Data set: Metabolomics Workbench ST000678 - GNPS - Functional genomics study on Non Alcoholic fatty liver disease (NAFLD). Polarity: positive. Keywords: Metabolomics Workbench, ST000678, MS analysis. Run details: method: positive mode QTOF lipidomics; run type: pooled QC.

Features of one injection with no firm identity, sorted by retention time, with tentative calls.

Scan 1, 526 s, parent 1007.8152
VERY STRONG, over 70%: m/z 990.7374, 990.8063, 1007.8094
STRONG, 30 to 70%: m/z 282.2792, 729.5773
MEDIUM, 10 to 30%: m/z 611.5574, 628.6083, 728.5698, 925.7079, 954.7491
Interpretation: Tentative composition C59H112N2O8P+. (p = 0.63).
Peak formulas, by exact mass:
282.2792 C18H36NO+
611.5574 C38H75O5+
990.8063 C59H111N2O7P+•
1007.8094 C59H112N2O8P+ (precursor)
Chance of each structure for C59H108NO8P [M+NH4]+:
CCCCCC=CCC=CCC=CCC=CCC=CCCCCCCCCCCCCCCCCCCC(=O)OCC(O)COP(=O)(O)OCCNC(=O)CCCCCCCCCCCCCCC 0.08
CCC=CCC=CCC=CCC=CCC=CCCCCCCCCCCCCCCCCCCCCCC(=O)OCC(O)COP(=O)(O)OCCNC(=O)CCCCCCCCCCCCCCC 0.03
other 0.89

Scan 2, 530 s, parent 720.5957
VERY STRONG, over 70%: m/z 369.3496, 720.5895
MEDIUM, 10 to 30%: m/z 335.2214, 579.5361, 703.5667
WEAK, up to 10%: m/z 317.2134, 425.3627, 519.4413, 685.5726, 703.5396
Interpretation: Tentatively CCCCCC(O)C=CC1C(=O)C=CC1CC=CCCCC(=O)OC1CCC2(C)C(=CCC3C2CCC2(C)C(C(C)CCCC(C)C)CCC32)C1 (C47H74O4, [M+NH4]+). (p = 0.68).
Peak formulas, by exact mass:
335.2214 C20H31O4+
369.3496 C27H45+
425.3627 C26H49O4+
519.4413 C33H59O4+
579.5361 C37H71O4+
703.5667 C47H75O4+ (NH3 lost)
720.5895 C47H78NO4+ (precursor)
Chance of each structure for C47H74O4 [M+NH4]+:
CCCCCC(O)C=CC1C(=O)C=CC1CC=CCCCC(=O)OC1CCC2(C)C(=CCC3C2CCC2(C)C(C(C)CCCC(C)C)CCC32)C1 0.68
other 0.32

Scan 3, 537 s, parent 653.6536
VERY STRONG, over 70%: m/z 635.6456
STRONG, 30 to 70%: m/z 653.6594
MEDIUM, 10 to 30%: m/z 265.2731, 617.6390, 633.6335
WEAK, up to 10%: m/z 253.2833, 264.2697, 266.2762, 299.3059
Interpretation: Precursor loses H2O to 635.6456. Tentative formulas, best first: C41H85N2O3+, score 0.94. The first would be C41H84N2O3 as [M+H]+. If C41H85N2O3+: fragment formulas: 635.6456 C41H83N2O2+, 264.2697 C18H34N+.

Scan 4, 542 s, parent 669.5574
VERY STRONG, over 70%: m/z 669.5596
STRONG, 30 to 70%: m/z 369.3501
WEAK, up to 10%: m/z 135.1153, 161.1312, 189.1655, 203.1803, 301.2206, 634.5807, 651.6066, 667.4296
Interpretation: Tentatively the lipid CE 18:3 (C45H74O2, [M+Na]+). This spectrum alone may not be enough to confirm it. (p = 0.52)

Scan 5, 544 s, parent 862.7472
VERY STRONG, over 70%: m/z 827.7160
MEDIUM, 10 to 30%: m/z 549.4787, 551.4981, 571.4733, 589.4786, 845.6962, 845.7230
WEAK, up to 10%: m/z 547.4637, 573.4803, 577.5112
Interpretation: Tentative composition C53H100NO7+.
Peak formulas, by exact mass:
549.4787 C34H63NO4+•
827.7160 C53H95O6+ (H2O + NH3 lost)
845.7230 C53H97O7+ (NH3 lost)

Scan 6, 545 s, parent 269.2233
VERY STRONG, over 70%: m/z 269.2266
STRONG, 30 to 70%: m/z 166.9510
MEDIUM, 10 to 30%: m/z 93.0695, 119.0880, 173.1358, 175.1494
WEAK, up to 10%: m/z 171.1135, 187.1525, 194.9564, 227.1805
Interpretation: Low-mass fragments fit 93.0695 C7H9+.

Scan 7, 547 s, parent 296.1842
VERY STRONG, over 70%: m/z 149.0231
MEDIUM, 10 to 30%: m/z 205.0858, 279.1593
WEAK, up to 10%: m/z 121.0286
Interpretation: Likely Dibutyl phthalate, CCCCOC(=O)c1ccccc1C(=O)OCCCC or a close isomer (C16H22O4, [M+NH4]+). (p = 0.90).
Peak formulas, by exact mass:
149.0231 C8H5O3+
279.1593 C16H23O4+ (NH3 lost)
Chance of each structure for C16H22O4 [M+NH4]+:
Dibutyl phthalate, CCCCOC(=O)c1ccccc1C(=O)OCCCC 0.45
Diisobutyl phthalate, CC(C)COC(=O)c1ccccc1C(=O)OCC(C)C 0.03
other 0.52

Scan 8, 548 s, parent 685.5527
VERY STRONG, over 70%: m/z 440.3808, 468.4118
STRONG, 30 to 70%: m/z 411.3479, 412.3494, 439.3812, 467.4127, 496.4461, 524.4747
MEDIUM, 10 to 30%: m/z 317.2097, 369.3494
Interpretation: Tentative composition C45H74NaO3+. This spectrum alone may not be enough to confirm it.

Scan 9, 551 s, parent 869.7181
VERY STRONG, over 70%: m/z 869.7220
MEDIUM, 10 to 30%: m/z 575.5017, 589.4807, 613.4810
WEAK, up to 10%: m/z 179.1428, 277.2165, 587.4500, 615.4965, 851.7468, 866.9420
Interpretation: Tentative composition C55H97O7+.
Peak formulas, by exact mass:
179.1428 C12H19O+
277.2165 C18H29O2+
575.5017 C37H67O4+
589.4807 C37H65O5+
613.4810 C39H65O5+
615.4965 C39H67O5+
869.7220 C55H97O7+ (precursor)

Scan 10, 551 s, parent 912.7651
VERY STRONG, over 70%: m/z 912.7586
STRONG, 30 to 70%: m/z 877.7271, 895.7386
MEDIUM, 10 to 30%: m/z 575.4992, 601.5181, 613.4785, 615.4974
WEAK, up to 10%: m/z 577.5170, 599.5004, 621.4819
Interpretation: Tentative composition C57H102NO7+.
Peak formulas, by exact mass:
577.5170 C37H69O4+
599.5004 C39H67O4+
601.5181 C39H69O4+
615.4974 C39H67O5+
877.7271 C57H97O6+ (H2O + NH3 lost)
895.7386 C57H99O7+ (NH3 lost)
912.7586 C57H102NO7+ (precursor)

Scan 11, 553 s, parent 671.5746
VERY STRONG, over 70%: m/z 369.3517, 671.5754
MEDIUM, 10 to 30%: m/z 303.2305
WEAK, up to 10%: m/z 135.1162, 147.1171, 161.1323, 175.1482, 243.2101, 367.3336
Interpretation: Likely the lipid CE 20:5 (C47H74O2, [M+H]+). (p = 0.75).
Peak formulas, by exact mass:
303.2305 C20H31O2+
367.3336 C27H43+
369.3517 C27H45+
671.5754 C47H75O2+ (precursor)

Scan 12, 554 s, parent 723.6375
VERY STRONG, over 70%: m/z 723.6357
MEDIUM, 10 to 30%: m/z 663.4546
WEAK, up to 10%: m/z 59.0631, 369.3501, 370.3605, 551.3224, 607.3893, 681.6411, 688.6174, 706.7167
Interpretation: Tentative composition C47H83N2O3+. This ion alone may not settle the call.

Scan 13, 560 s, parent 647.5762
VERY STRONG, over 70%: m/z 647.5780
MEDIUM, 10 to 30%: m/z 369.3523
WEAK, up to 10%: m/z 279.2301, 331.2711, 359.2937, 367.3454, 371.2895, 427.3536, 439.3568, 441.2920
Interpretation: Likely the lipid CE 18:3 (C45H74O2, [M+H]+). This scan alone may not settle the call. (p = 0.87).
Peak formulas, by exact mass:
279.2301 C18H31O2+
359.2937 C24H39O2+
369.3523 C27H45+
439.3568 C30H47O2+
647.5780 C45H75O2+ (precursor)

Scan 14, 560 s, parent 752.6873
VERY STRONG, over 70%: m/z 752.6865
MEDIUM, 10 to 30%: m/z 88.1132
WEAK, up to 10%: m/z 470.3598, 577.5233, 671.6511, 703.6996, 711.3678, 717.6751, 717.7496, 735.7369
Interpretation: Tentative composition C48H91NNaO3+. This ion alone may not settle the call.

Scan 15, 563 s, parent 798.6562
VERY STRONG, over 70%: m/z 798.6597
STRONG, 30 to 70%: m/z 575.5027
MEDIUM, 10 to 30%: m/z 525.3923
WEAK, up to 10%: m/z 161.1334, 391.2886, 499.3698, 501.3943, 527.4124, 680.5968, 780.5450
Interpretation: Tentative composition C50H88NO6+.
Peak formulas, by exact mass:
161.1334 C12H17+
391.2886 C27H37NO+•
501.3943 C32H53O4+
525.3923 C34H53O4+
575.5027 C37H67O4+
798.6597 C50H88NO6+ (precursor)

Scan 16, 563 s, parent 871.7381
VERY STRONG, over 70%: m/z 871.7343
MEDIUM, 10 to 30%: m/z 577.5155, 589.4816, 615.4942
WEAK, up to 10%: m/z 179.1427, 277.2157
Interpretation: Tentative composition C55H99O7+. (p = 0.63).
Peak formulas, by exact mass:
179.1427 C12H19O+
277.2157 C18H29O2+
577.5155 C37H69O4+
589.4816 C37H65O5+
871.7343 C55H99O7+ (precursor)

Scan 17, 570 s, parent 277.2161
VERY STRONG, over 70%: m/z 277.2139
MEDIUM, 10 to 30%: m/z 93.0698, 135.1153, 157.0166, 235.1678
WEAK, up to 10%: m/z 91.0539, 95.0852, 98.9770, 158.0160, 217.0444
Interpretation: Low-mass fragments fit 95.0852 C7H11+, 93.0698 C7H9+, 91.0539 C7H7+.

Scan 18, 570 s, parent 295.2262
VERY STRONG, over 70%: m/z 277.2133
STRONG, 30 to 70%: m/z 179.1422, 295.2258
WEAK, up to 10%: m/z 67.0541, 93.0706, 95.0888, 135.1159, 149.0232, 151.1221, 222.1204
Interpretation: The ion is C18H31O3+. This scan alone may not settle the call.

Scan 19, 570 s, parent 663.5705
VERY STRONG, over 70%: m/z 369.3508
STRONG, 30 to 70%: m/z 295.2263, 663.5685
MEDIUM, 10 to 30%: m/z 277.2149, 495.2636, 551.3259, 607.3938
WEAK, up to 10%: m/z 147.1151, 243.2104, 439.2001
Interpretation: C45H75O3+; most likely C45H74O3 as [M+H]+. No structure assigned. (p = 0.98).
Peak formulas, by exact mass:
277.2149 C18H29O2+
295.2263 C18H31O3+
369.3508 C27H45+
663.5685 C45H75O3+ (precursor)
Chance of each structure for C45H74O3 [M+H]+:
CCCCCc1oc(CCCCCCC(=O)OC2CCC3(C)C(=CCC4C3CCC3(C)C(C(C)CCCC(C)C)CCC43)C2)c(C)c1C 0.14
other 0.86

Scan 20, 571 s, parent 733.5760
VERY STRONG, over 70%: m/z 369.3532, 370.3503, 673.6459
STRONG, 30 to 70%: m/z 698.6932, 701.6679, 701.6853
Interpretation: Tentative composition C43H82KO6+. This ion alone may not settle the call.

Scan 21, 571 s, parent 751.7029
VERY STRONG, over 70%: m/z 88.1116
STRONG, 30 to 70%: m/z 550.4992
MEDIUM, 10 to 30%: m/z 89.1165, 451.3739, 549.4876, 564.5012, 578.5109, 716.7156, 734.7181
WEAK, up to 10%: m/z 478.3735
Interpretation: Low-mass fragments fit 88.1116 C5H14N+.

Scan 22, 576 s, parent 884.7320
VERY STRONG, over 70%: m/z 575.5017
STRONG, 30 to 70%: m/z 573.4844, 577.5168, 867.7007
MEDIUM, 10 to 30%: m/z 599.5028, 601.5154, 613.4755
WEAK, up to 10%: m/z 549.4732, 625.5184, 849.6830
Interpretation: Tentative composition C55H98NO7+.
Peak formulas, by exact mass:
549.4732 C31H65O7+
573.4844 C37H65O4+
575.5017 C37H67O4+
577.5168 C37H69O4+
599.5028 C39H67O4+
601.5154 C39H69O4+
625.5184 C41H69O4+

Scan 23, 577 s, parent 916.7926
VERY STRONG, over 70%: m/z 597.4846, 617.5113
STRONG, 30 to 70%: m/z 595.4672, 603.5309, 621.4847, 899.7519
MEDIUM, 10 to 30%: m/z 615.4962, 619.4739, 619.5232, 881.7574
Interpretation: C57H106NO7+; most likely C57H102O7 as [M+NH4]+. No structure assigned.

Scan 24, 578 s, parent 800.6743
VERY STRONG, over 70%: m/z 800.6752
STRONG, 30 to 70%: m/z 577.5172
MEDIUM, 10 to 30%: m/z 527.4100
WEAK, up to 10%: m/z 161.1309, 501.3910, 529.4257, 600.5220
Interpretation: Tentative composition C50H90NO6+.
Peak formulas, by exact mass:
501.3910 C32H53O4+
527.4100 C34H55O4+
577.5172 C37H69O4+
800.6752 C50H90NO6+ (precursor)

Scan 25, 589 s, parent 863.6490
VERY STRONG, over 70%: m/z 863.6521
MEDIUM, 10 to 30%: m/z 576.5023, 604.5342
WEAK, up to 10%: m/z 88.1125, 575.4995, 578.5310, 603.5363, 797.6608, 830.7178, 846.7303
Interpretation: Tentative composition C53H92KO6+.
Peak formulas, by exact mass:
576.5023 C39H69K+•
603.5363 C39H71O4+
604.5342 C41H73K+•
863.6521 C53H92KO6+ (precursor)

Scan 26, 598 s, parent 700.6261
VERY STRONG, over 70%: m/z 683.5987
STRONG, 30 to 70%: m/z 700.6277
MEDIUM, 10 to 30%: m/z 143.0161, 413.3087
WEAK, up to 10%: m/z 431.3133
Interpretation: [M+NH4]+ of C42H82O4S; a weak lead is octadecyl 3-(3-octadecoxy-3-oxopropyl)sulfanylpropanoate, CCCCCCCCCCCCCCCCCCOC(=O)CCSCCC(=O)OCCCCCCCCCCCCCCCCCC or something close to it. (p = 0.52).
Peak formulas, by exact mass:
143.0161 C6H7O2S+
683.5987 C42H83O4S+ (NH3 lost)
700.6277 C42H86NO4S+ (precursor)
Chance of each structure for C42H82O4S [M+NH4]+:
octadecyl 3-(3-octadecoxy-3-oxopropyl)sulfanylpropanoate, CCCCCCCCCCCCCCCCCCOC(=O)CCSCCC(=O)OCCCCCCCCCCCCCCCCCC 0.52
CC(C)CCCCCCCCCCCCCCCOC(=O)CCSCCC(=O)OCCCCCCCCCCCCCCCC(C)C 0.11
other 0.37

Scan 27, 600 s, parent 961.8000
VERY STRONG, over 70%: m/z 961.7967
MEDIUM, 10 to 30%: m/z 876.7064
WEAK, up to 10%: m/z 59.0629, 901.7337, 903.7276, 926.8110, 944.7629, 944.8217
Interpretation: Tentative composition C61H105N2O6+. This ion alone may not settle the call. (p = 0.70).
Peak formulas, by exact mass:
876.7064 C56H94NO6+ (C5H11N lost)
961.7967 C61H105N2O6+ (precursor)

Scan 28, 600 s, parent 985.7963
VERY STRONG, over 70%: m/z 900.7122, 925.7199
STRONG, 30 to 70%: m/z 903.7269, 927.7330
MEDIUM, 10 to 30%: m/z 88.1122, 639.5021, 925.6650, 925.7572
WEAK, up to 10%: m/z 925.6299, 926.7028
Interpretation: Tentative composition C63H105N2O6+. This ion alone may not settle the call. (p = 0.72).
Peak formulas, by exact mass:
88.1122 C5H14N+
900.7122 C58H94NO6+ (C5H11N lost)
903.7269 C62H95O4+ (CH10N2O2 lost)
925.7199 C60H95NO6+•
925.7572 C61H99NO5+•
927.7330 C60H97NO6+•

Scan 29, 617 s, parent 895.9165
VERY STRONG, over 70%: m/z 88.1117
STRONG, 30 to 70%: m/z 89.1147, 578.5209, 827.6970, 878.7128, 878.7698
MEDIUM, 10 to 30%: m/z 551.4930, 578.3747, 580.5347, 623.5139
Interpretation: Low-mass fragments fit 88.1117 C5H14N+.

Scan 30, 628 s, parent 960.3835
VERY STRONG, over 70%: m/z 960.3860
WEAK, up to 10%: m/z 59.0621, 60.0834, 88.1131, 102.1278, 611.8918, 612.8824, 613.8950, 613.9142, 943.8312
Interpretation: Low-mass fragments fit 102.1278 C6H16N+, 88.1131 C5H14N+.

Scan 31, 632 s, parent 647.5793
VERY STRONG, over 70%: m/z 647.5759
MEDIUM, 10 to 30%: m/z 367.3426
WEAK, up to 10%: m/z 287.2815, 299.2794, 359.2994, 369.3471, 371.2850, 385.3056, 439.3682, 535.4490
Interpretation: The ion is C45H75O2+. This scan alone may not settle the call.

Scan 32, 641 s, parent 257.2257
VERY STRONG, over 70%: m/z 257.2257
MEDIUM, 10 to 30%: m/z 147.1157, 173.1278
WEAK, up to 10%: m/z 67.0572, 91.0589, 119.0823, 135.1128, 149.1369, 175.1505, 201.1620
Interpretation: Tentative composition C19H29+. This scan alone may not settle the call.

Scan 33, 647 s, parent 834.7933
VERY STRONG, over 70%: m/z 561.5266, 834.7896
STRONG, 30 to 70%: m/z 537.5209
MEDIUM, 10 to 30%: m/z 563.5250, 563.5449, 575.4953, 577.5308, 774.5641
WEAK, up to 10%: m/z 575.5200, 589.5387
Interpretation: C53H104NO5+; most likely C53H100O5 as [M+NH4]+. No structure assigned. This scan alone may not settle the call. (p = 0.91).
Peak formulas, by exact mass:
537.5209 C35H69O3+
561.5266 C37H69O3+
834.7896 C53H104NO5+ (precursor)

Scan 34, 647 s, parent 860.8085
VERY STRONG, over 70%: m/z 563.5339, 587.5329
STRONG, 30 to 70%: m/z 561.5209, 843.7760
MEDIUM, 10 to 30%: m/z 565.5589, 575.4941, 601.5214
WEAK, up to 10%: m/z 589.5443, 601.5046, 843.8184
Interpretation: Tentative composition C55H106NO5+. This scan alone may not settle the call.
